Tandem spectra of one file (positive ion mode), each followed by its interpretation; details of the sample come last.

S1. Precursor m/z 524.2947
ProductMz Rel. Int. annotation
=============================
   98.986       156
  115.077       119
  134.103       102
  155.010       104 C3H8O5P+
  167.981       221
  175.119        94
  184.073      1000 C5H15NO4P+
  339.284       240
  351.139       139
  379.171       129
A weak lead: LPS 18:1, C24H46NO9P, [M+H]+. This scan alone may not settle the call. RT 6.8 min.

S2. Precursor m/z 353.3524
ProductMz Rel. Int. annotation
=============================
   81.071       114
   93.071       108   C7H9+
   95.085       157  C7H11+
   98.990       124
  109.102       173  C8H13+
  265.254       181 C18H33O+ loss of C4H12N2
  329.166       124
  336.324      1000 C22H42NO+ loss of NH3
  337.332       172
  353.348       323
Ion C22H45N2O+, likely [M+H]+ of C22H44N2O; structure open. RT 7.0 min.

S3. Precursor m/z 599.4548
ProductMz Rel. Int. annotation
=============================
  298.217       386 C20H28NO+
  299.219        62
  300.232      1000 C20H30NO+
  301.234       191
  341.304        76
Tentative composition C40H59N2O2+. RT 7.1 min.

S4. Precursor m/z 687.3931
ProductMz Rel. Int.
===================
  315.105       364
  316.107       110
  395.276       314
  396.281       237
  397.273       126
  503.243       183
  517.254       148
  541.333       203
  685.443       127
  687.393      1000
Tentative composition C33H60NaO13+. RT 7.2 min.

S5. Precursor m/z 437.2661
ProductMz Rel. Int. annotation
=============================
   95.086       218  C7H11+
   97.100       214  C7H13+
   98.984       488  H4O4P+
  107.083       201
  111.124       138
  135.122       153
  155.009       249 C3H8O5P+
  265.253       210 C18H33O+
  339.289      1000 C21H39O3+ loss of H3PO4
  341.292       210
Likely the lipid LPA 18:1 (C21H41O7P, [M+H]+). RT 7.2 min.

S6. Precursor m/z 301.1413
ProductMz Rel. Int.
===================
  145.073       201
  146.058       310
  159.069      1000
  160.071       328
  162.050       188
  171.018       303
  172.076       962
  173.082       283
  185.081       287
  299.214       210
The ion is C16H22NaO4+. Another ion of the same compound would help confirm this. Some main peaks are unassigned, so the spectrum may be mixed. RT 7.3 min.

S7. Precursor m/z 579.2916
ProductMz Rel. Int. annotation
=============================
  141.105        77
  156.107        76
  187.084        68
  301.141      1000
  302.145       271
  317.207        75 C18H30NaO3+
  324.234        85
  334.726        78
  460.188        71
  488.060        73
Tentative composition C32H44NaO8+. This scan alone may not settle the call. RT 7.3 min.

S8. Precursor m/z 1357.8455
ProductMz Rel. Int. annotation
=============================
  171.138       125 C10H19O2+
  189.148        68 C10H21O3+
  199.168       129 C12H23O2+
  217.178        61 C12H25O3+
  239.088        51
  257.101        76 C12H17O6+
  293.124       353 C12H21O8+
  369.299        91 C22H41O4+
  387.311      1000 C22H43O5+
  388.313       216
Tentative composition C68H125O26+. RT 7.6 min.
Chance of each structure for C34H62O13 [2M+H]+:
CCCCCCCCCC(CC(=O)OC(CCCCCCC)CC(=O)O)OC1OC(C)C(O)C(O)C1OC1OC(C)C(O)C(O)C1O, p=0.10
CCCCCCCCCC(CC(=O)O)OC(=O)CC(CCCCCCC)OC1OC(C)C(O)C(O)C1OC1OC(C)C(O)C(O)C1O, p=0.07
other, p=0.83

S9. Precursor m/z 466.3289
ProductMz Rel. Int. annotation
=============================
   89.059       130
  110.108       132
  147.041       120
  175.148       151 C13H19+
  183.105       145
  197.084       118
  294.316      1000 C20H40N+
  295.320       238
  312.323       630
  313.328       219
A weak lead: LPE O-18:1, C23H48NO6P, [M+H]+. RT 7.6 min.

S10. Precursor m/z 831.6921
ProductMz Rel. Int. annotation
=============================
   86.094        82
  184.073      1000 C5H15NO4P+
  185.075       156
  256.960        85
  319.224        82
  333.360       112
  551.269        87
  689.638       155
  689.675       141
  774.510        82
Tentative composition C47H96N2O7P+. RT 7.7 min.

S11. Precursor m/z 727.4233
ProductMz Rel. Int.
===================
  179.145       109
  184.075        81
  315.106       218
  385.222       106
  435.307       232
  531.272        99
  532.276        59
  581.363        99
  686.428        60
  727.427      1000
Mass differences fit C6H10O4 to 581.363. RT 7.9 min.

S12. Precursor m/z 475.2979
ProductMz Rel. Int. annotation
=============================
  153.130       128
  163.148        94 C12H19+
  251.046       990 C12H12O4P+
  252.049       199
  307.108      1000 C16H20O4P+
  308.113       181
  363.171       686 C20H28O4P+
  363.227       122
  364.180       153
  475.302       129 precursor
[M+H]+ of C28H43O4P; best candidate, uncertain: bis(2,4-ditert-butylphenyl) hydrogen phosphate, CC(C)(C)c1ccc(OP(=O)(O)Oc2ccc(C(C)(C)C)cc2C(C)(C)C)c(C(C)(C)C)c1. Likely class: Organic phosphoric acids and derivatives. RT 8.2 min.
Chance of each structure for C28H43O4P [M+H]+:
bis(2,4-ditert-butylphenyl) hydrogen phosphate, CC(C)(C)c1ccc(OP(=O)(O)Oc2ccc(C(C)(C)C)cc2C(C)(C)C)c(C(C)(C)C)c1, p=0.64
other, p=0.36

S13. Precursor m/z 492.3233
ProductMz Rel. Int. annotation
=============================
  210.075       188
  251.045       545 C12H12O4P+
  252.051       117
  291.144       133
  307.109       486 C16H20O4P+
  362.841       113
  363.171      1000 C20H28O4P+
  364.175       193
  419.232       207 C24H36O4P+ loss of C4H11N
  420.243       124
Tentative composition C28H47NO4P+. Another ion of the same compound would help confirm this. RT 8.2 min.

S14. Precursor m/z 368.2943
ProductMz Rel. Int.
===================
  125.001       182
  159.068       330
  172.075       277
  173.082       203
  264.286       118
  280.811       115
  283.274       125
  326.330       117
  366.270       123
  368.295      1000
Tentative composition C25H38NO+. RT 8.4 min.

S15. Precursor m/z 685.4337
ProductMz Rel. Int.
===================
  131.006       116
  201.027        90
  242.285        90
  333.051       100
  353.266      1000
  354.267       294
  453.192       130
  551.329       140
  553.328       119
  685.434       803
Tentative composition C42H63NaO4P+. Another ion of the same compound would help confirm this. RT 8.5 min.

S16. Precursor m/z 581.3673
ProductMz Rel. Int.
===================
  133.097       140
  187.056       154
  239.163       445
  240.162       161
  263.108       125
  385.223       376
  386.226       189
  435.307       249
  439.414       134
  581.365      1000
Mass differences fit C6H10O4 to 435.307. RT 8.5 min.

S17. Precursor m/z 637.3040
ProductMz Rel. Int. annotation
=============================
  239.049       112
  337.020       132
  393.086       326
  394.087        83
  525.177       309 C15H30N6NaO13+
  526.183       112
  527.188       102 C15H32N6NaO13+
  581.242      1000 C19H38N6NaO13+ loss of C4H8
  582.246       279
  637.314       125
Tentative composition C23H46N6NaO13+. RT 8.7 min.

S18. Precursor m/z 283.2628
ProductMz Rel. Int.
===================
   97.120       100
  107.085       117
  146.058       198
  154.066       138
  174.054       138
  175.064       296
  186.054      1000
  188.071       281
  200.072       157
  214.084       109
Tentative composition C18H35O2+. Some main peaks are unassigned, so the spectrum may be mixed. RT 9.0 min.

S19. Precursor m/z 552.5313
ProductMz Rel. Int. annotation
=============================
  109.099       112
  250.255       100
  264.268      1000 C18H34N+
  265.272       281
  270.279       103 C17H36NO+
  282.281       147 C18H36NO+
  381.307       107
  411.384       232 C26H51O3+
  412.379       147 C25H50NO3+
  550.617       131
A weak lead: Cer 35:1;O2, C35H69NO3, [M+H]+. RT 9.2 min.

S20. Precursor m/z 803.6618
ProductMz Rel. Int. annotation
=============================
   86.098        67
  184.072      1000 C5H15NO4P+
  185.075       160
  264.263        56
  513.259        46
  661.613       104
  662.619        67 C39H85NO4P+
  705.531        44
  785.650        43 C45H90N2O6P+ loss of H2O
Tentative composition C45H92N2O7P+. RT 9.4 min.

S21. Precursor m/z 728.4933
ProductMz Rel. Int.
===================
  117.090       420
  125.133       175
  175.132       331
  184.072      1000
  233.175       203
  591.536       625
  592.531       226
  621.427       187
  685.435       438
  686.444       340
Mass differences fit C3H6 to 686.444. Small ions: 125.133 C9H17+. RT 9.5 min.

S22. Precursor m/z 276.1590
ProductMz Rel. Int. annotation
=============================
   82.934       110
  146.059       255 C9H8NO+
  147.068       504
  175.063      1000
  176.067       115
  188.070       164 C11H10NO2+ loss of C5H12O
  189.075       152
  200.108       116 C13H14NO+ loss of C3H8O2
  274.179       643
  276.162       116 precursor
Ion C16H22NO3+, likely [M+H]+ of C16H21NO3; structure open. RT 9.6 min.

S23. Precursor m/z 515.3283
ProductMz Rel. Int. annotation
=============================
  197.033        65
  215.049        77
  291.076       650 C15H16O4P+
  347.141       799 C19H24O4P+
  348.146        92
  403.202      1000 C23H32O4P+
  404.205       232
  459.265       157 C27H40O4P+ loss of C4H8
  460.268        80
  515.336        76
Ion C31H48O4P+, likely [M+H]+ of C31H47O4P; structure open. RT 9.6 min.
Chance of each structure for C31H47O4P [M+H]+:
CC(=O)CP(=O)(Oc1ccc(C(C)(C)C)cc1C(C)(C)C)Oc1ccc(C(C)(C)C)cc1C(C)(C)C (in silico), p=0.06
CC(C)(C)c1cc2c(c(C(C)(C)C)c1)OP(=O)(O)Oc1c(cc(C(C)(C)C)cc1C(C)(C)C)CCC2, p=0.06
other, p=0.88

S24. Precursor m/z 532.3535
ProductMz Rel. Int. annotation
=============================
  246.159        73 C14H20N3O+
  247.251        77
  264.265       103
  291.078       208
  347.140       430 C21H19N2O3+
  403.203      1000 C25H27N2O3+
  404.205       418
  459.265       409 C29H35N2O3+ loss of C4H11N
  460.267       144
  515.324       327 C33H43N2O3+ loss of NH3
Tentative composition C33H46N3O3+. This scan alone may not settle the call. RT 9.6 min.

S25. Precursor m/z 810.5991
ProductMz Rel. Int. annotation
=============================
   86.099        75
  146.981       139
  184.074      1000
  317.209        75 C20H29O3+
  440.197        73
  627.542        73
  750.506       104
  751.520       103
  808.580       101
  810.596       129 precursor
Likely the lipid PC 38:4 (C46H84NO8P, [M+H]+). RT 9.7 min.

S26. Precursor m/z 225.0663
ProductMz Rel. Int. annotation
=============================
   75.024        98
   84.049       125
  115.077       103
  121.062       130
  126.040       139
  128.049       162 C9H6N+ loss of C4H3NO2
  152.048       128
  156.090       109
  171.058       135
  179.060      1000 C12H7N2+ loss of CH2O2
[M+H]+ of C13H8N2O2; a weak lead is phenazine-1-carboxylic acid, O=C(O)c1cccc2nc3ccccc3nc12 or something close to it. RT 9.7 min.
Chance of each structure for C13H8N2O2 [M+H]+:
phenazine-1-carboxylic acid, O=C(O)c1cccc2nc3ccccc3nc12, p=0.44
other, p=0.56

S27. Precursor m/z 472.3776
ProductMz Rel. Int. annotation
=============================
   95.089        69
  103.053        80   C8H7+
  120.081      1000 C8H10N+
  148.089        71
  157.127        83
  166.088       316
  167.084       102 C13H11+
  167.145        71 C11H19O+
  208.135       120
  470.462        89
Tentative composition C30H50NO3+. This scan alone may not settle the call. RT 9.9 min.

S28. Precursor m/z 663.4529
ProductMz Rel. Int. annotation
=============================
  252.265       179
  264.271       497
  439.200       167 C26H32O4P+
  495.266       366 C30H40O4P+
  551.330      1000 C34H48O4P+
  552.331       561
  607.395       722 C38H56O4P+ loss of C4H8
  608.389       467
  661.634       170
  663.452       746 precursor
Ion C42H64O4P+, likely [M+H]+ of C42H63O4P; structure open. RT 10.1 min.
Chance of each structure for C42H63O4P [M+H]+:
Tris(2,4-di-tert-butylphenyl)phosphate, CC(C)(C)c1ccc(OP(=O)(Oc2ccc(C(C)(C)C)cc2C(C)(C)C)Oc2ccc(C(C)(C)C)cc2C(C)(C)C)c(C(C)(C)C)c1, p=0.40
tris(2,6-ditert-butylphenyl) phosphate, CC(C)(C)c1cccc(C(C)(C)C)c1OP(=O)(Oc1c(C(C)(C)C)cccc1C(C)(C)C)Oc1c(C(C)(C)C)cccc1C(C)(C)C, p=0.04
other, p=0.56

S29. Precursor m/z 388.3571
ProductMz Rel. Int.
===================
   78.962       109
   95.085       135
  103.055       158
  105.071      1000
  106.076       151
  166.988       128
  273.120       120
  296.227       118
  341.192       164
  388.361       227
Tentative composition C26H46NO+. Some main peaks are unassigned, so the spectrum may be mixed. RT 10.1 min.

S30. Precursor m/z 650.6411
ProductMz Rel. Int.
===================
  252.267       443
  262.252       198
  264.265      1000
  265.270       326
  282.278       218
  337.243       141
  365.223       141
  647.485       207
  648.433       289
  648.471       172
Tentative composition C42H84NO3+. Some main peaks are unassigned, so the spectrum may be mixed. RT 10.1 min.

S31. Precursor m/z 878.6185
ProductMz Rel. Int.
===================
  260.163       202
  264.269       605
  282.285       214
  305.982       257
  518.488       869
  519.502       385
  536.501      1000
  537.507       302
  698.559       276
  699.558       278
Mass differences fit C6H12O6 to 698.559. RT 10.1 min.

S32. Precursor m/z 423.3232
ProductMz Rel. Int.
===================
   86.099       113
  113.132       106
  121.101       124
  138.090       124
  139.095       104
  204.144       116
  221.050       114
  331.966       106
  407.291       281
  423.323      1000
Tentative composition C29H43O2+. This scan alone may not settle the call. RT 10.2 min.

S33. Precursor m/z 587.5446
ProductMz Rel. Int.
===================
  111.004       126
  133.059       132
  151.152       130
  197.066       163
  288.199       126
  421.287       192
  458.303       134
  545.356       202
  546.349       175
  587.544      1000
Tentative composition C36H72N2NaO2+. Another ion of the same compound would help confirm this. Some main peaks are unassigned, so the spectrum may be mixed. RT 10.2 min.

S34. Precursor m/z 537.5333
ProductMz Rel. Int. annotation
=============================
  264.268       149 C18H34N+
  281.296       193 C18H37N2+
  282.278      1000 C18H36NO+
  283.281       323
  284.291       126
  299.307       234 C18H39N2O+
  307.111       152
  363.169       178
  497.282       256
  498.286       111
Tentative composition C34H69N2O2+. This scan alone may not settle the call. RT 10.3 min.
Chance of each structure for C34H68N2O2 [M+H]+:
N-[2-(hexadecanoylamino)ethyl]hexadecanamide, CCCCCCCCCCCCCCCC(=O)NCCNC(=O)CCCCCCCCCCCCCCC, p=0.21
2-hexyl-N-[2-(2-hexyldecanoylamino)ethyl]decanamide, CCCCCCCCC(CCCCCC)C(=O)NCCNC(=O)C(CCCCCC)CCCCCCCC, p=0.03
other, p=0.76

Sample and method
Organism listed for the study: Homo sapiens
Mass spectrometer: maXis
Study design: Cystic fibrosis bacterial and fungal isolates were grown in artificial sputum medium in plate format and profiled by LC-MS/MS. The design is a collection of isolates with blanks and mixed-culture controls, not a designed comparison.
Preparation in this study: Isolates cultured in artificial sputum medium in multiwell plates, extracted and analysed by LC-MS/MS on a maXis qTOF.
Material: culture
Medium: artificial sputum medium
Dataset: CF Strains ASM Media
Keywords: Cystic Fibrosis, isolates, pathogen
